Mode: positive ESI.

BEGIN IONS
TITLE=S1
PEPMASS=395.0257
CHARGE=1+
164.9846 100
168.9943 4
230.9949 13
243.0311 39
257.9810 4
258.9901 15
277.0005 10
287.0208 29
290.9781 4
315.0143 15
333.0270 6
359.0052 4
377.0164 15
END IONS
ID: Neutral losses: H2O to 377.0164. Ranked ion formulas (unconfirmed): C15H12N2O9P+ 0.23; C16H12ClN2O8+ 0.08. RT 102 s.

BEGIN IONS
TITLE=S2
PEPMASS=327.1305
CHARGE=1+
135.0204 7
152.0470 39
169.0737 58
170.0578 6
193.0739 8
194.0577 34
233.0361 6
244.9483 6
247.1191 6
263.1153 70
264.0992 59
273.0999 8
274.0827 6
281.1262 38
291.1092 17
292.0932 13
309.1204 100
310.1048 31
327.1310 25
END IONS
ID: Neutral losses: NH3 to 310.1048, H2O to 309.1204, CH2O2 to 281.1262, CH2O2 + H2O to 263.1153. Assigned ions: 309.1204 C16H18N2NaO3+, 264.0992 C15H15NNaO2+, 263.1153 C15H16N2NaO+, 169.0737 C9H10N2Na+. Tentative composition C16H20N2NaO4+. (p = 0.83). RT 138 s.

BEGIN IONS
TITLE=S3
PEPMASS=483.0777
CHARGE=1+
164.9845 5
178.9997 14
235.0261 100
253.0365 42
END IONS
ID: Ranked ion formulas (unconfirmed): C16H20N4NaO10S+ 0.33. RT 101 s.

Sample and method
Sample origin: Ceratotherium simum
Instrument: Q Exactive
Run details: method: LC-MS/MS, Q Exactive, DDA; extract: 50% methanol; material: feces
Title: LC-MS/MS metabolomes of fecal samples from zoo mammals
